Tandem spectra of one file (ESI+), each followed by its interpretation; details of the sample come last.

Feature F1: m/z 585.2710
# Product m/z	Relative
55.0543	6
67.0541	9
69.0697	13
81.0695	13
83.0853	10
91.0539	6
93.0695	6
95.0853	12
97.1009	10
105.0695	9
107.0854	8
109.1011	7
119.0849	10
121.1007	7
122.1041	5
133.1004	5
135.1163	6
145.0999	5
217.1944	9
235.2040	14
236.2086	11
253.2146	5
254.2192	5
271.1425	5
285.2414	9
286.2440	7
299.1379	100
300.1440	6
By mass alone: 97.1009 C7H13+, 95.0853 C7H11+, 83.0853 C6H11+, 81.0695 C6H9+, 69.0697 C5H9+. Tentative formulas, best first: C38H37N2O4+ (score 0.22, explains 91%). RT = 9.1 min

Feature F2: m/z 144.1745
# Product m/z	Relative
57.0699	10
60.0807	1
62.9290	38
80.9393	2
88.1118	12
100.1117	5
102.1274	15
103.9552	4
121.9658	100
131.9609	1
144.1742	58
Neutral losses: C3H6 to 102.1274, C4H8 to 88.1118. Tentative composition C9H22N+. Some main peaks are unassigned, so the spectrum may be mixed. RT = 9.1 min

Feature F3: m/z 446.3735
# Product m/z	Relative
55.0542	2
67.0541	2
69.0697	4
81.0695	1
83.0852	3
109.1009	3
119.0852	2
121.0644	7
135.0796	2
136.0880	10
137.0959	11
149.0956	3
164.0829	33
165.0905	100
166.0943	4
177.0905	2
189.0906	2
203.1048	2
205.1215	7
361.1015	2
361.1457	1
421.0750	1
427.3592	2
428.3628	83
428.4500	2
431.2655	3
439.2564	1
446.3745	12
Neutral losses: H2O to 428.3628. By mass alone: 165.0905 C10H13O2+, 121.0644 C8H9O+. RT = 9.2 min

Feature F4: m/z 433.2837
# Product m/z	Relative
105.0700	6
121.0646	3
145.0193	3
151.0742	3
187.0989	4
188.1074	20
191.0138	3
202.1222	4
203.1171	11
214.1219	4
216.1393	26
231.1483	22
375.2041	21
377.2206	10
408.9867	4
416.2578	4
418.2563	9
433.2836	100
Neutral losses: NH3 to 416.2578, C4H8 to 377.2206. Composition C28H37N2O2+; not identified further. A better scan would help confirm this. Confidence 0.94. RT = 9.2 min

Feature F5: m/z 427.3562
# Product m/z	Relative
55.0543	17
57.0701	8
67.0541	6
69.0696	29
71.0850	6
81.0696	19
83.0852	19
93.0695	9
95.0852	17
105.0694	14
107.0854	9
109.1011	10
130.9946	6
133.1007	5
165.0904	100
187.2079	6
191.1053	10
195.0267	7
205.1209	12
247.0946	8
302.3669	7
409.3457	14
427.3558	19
Neutral losses: H2O to 409.3457. Likely formula C29H46O2 ([M+H]+, ion C29H47O2+). Class: Prenol lipids. Confidence 0.82. RT = 9.2 min.
Ranked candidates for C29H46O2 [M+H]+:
CC(C)=CCCC(C)=CCCC(C)CCCC1(C)CCc2c(C)c(O)c(C)c(C)c2O1, p=0.49
something else, p=0.51

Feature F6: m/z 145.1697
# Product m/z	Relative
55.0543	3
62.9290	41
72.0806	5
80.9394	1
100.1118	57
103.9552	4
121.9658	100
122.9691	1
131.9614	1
Neutral losses: C2H7N to 100.1118. Likely formula C8H20N2 ([M+H]+, ion C8H21N2+). Some main peaks are unassigned, so the spectrum may be mixed. RT = 9.2 min

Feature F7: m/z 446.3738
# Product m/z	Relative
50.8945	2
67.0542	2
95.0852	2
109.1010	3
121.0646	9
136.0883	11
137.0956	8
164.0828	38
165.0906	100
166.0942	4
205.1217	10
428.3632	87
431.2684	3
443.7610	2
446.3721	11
Neutral losses: H2O to 428.3632. By mass alone: 137.0956 C9H13O+, 121.0646 C8H9O+. RT = 9.2 min

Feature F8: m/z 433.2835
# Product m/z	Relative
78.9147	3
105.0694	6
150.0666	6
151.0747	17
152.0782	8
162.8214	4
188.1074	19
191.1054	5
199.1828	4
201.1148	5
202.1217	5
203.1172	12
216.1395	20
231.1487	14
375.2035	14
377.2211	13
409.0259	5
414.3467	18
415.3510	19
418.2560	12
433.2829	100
Neutral losses: C4H8 to 377.2211. Tentative composition C28H37N2O2+. A better scan would help confirm this. RT = 9.2 min

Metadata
Sample origin: Mus musculus
Instrument: Q Exactive
Study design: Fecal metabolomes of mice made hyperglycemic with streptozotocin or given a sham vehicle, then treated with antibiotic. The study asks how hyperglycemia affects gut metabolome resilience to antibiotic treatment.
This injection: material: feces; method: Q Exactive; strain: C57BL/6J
Project: Hyperglycemic Gut Antibiotic Resilience
